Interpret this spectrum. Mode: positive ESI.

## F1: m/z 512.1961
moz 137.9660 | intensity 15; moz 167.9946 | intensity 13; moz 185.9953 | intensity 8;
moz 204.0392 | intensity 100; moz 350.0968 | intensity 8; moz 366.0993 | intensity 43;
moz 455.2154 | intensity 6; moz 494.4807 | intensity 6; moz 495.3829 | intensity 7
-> The ion is C20H34NO14+. A better scan would help confirm this. Much of the strong signal is not assigned to this ion. RT 2007 s.

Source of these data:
Species: Homo sapiens
MS platform: LTQ Orbitrap Velos
Preparation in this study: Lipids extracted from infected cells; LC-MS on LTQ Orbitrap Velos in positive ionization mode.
Method: lipidomics, positive ionization, LTQ Orbitrap Velos
Strain: 2B4
Time: 48 h post-infection
Dose: MOI 5
Material: cells
Treatment: icSARS-CoV infection
Data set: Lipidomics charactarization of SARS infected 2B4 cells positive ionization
